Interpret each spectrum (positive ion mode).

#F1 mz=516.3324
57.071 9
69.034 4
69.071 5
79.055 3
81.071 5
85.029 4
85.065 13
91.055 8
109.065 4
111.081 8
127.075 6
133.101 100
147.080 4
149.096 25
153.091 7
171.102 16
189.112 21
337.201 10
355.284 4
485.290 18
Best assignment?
Ion C30H46NO6+, likely [M+NH4]+ of C30H42O6; structure open. Collision energy 30.
Annotated peaks: 189.112 = C9H17O4+ | 171.102 = C9H15O3+ | 153.091 = C9H13O2+ | 149.096 = C10H13O+ | 133.101 = C10H13+ | 127.075 = C7H11O2+ | 111.081 = C7H11O+ | 91.055 = C7H7+ | 85.065 = C5H9O+ | 81.071 = C6H9+ | 69.071 = C5H9+ | 69.034 = C4H5O+ | 57.071 = C4H9+

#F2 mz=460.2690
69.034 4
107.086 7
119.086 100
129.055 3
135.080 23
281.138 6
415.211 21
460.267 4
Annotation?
Low-mass fragments fit 135.080 C9H11O+, 119.086 C9H11+, 107.086 C8H11+. Collision energy 30.

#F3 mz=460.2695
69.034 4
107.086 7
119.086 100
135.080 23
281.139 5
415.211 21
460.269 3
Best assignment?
Tentative formulas, best first: C26H38NO6+, score 0.86. Assuming C26H38NO6+: main product ions: 281.139 C15H21O5+, 135.080 C9H11O+, 119.086 C9H11+, 107.086 C8H11+, 69.034 C4H5O+. Collision energy 30.

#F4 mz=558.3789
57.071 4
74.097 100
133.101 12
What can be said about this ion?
Low-mass fragments fit 133.101 C10H13+, 74.097 C4H12N+. Collision energy 30.

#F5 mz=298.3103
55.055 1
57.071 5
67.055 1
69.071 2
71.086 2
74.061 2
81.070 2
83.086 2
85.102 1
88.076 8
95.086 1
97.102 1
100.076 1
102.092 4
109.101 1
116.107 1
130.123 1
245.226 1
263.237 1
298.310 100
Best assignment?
[M+H]+ of C19H39NO; a weak lead is nonadecanamide, CCCCCCCCCCCCCCCCCCC(N)=O or something close to it. Collision energy 30.
Candidates for C19H39NO [M+H]+, with the chance of each: nonadecanamide, CCCCCCCCCCCCCCCCCCC(N)=O (53%) | other (47%)
Annotated peaks: 298.310 = C19H40NO+ (precursor) | 130.123 = C7H16NO+ | 116.107 = C6H14NO+ | 109.101 = C8H13+ | 102.092 = C5H12NO+ | 100.076 = C5H10NO+ | 97.102 = C7H13+ | 95.086 = C7H11+ | 88.076 = C4H10NO+ | 85.102 = C6H13+ | 83.086 = C6H11+ | 81.070 = C6H9+ | 74.061 = C3H8NO+ | 71.086 = C5H11+ | 69.071 = C5H9+ | 67.055 = C5H7+ | 57.071 = C4H9+ | 55.055 = C4H7+

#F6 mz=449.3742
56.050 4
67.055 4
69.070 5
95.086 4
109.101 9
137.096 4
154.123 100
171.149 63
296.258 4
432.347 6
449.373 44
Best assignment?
Tentative composition C27H49N2O3+. Collision energy 30.
Annotated peaks: 449.373 = C27H49N2O3+ (precursor) | 171.149 = C9H19N2O+ | 154.123 = C9H16NO+ | 109.101 = C8H13+ | 95.086 = C7H11+ | 69.070 = C5H9+ | 56.050 = C3H6N+

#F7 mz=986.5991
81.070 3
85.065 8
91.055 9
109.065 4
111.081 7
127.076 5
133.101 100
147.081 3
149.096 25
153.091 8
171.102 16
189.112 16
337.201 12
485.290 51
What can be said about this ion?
Likely CCCc1ccc(C2OC(C(O)CO)C3OC(c4ccc(CCC)cc4)OC(CCC)C3O2)cc1 (C29H40O6, [2M+NH4]+). Another ion of the same compound would help confirm this. Collision energy 30.
Annotated peaks: 189.112 = C9H17O4+ | 171.102 = C9H15O3+ | 153.091 = C9H13O2+ | 149.096 = C10H13O+ | 133.101 = C10H13+ | 127.076 = C7H11O2+ | 111.081 = C7H11O+ | 91.055 = C7H7+ benzyl/tropylium | 85.065 = C5H9O+

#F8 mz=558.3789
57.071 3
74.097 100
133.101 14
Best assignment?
Tentative formulas, best first: C33H52NO6+, score 0.88. Assuming C33H52NO6+: peaks explained: 133.101 C10H13+, 74.097 C4H12N+. Collision energy 30.

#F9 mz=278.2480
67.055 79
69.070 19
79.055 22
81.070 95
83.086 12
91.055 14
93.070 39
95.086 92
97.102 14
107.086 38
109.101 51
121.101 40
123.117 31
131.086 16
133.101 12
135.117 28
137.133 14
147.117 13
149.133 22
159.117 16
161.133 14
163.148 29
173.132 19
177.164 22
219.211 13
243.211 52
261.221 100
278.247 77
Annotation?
The ion is C18H32NO+. Collision energy 30.
Annotated peaks: 278.247 = C18H32NO+ (precursor) | 243.211 = C18H27+ | 219.211 = C16H27+ | 177.164 = C13H21+ | 163.148 = C12H19+ | 161.133 = C12H17+ | 149.133 = C11H17+ | 147.117 = C11H15+ | 137.133 = C10H17+ | 135.117 = C10H15+ | 133.101 = C10H13+ | 131.086 = C10H11+ | 123.117 = C9H15+ | 121.101 = C9H13+ | 109.101 = C8H13+ | 107.086 = C8H11+ | 97.102 = C7H13+ | 95.086 = C7H11+ | 93.070 = C7H9+ | 91.055 = C7H7+ | 83.086 = C6H11+ | 81.070 = C6H9+ | 79.055 = C6H7+ | 69.070 = C5H9+ | 67.055 = C5H7+

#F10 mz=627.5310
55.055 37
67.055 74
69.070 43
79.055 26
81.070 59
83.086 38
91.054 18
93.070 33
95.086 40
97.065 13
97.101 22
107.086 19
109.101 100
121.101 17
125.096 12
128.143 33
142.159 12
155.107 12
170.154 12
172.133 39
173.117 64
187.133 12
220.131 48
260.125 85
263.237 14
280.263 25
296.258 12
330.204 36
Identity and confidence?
Low-mass fragments fit 125.096 C8H13O+, 121.101 C9H13+, 109.101 C8H13+, 107.086 C8H11+, 97.101 C7H13+, 97.065 C6H9O+, 95.086 C7H11+, 93.070 C7H9+, 91.054 C7H7+, 83.086 C6H11+, 81.070 C6H9+, 79.055 C6H7+, 69.070 C5H9+, 67.055 C5H7+, 55.055 C4H7+. Collision energy 30.

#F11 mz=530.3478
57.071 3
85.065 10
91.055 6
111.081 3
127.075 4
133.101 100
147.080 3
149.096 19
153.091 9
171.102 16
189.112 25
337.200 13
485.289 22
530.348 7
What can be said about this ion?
Ion C31H48NO6+, likely [M+NH4]+ of C31H44O6; structure open. Collision energy 30.
Annotated peaks: 530.348 = C31H48NO6+ (precursor) | 189.112 = C9H17O4+ | 171.102 = C9H15O3+ | 153.091 = C9H13O2+ | 149.096 = C10H13O+ | 133.101 = C10H13+ | 91.055 = C7H7+ | 85.065 = C5H9O+

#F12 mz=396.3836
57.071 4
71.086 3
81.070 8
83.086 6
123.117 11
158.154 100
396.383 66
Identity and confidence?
[M+H]+ of C25H49NO2; a weak lead is N-octyl-5-oxoheptadecanamide, CCCCCCCCCCCCC(=O)CCCC(=O)NCCCCCCCC or something close to it. Collision energy 30.
Annotated peaks: 396.383 = C25H50NO2+ (precursor) | 158.154 = C9H20NO+ | 123.117 = C9H15+ | 83.086 = C6H11+ | 81.070 = C6H9+ | 57.071 = C4H9+

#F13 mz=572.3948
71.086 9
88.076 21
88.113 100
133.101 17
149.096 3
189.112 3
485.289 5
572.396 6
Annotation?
Low-mass fragments fit 133.101 C10H13+, 88.113 C5H14N+, 88.076 C4H10NO+, 71.086 C5H11+. Collision energy 30.

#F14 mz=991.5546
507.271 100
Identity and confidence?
Likely CCCc1ccc(C2OC(C(O)CO)C3OC(c4ccc(CCC)cc4)OC(CCC)C3O2)cc1 (C29H40O6, [2M+Na]+). Class: Benzene and substituted derivatives. Another ion of the same compound would help confirm this. Collision energy 30.
Annotated peaks: 507.271 = C38H35O+

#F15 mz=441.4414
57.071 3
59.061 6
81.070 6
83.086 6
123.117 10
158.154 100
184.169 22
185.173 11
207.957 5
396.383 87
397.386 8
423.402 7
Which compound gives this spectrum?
Low-mass fragments fit 123.117 C9H15+, 83.086 C6H11+, 81.070 C6H9+, 59.061 C2H7N2+. Collision energy 30.
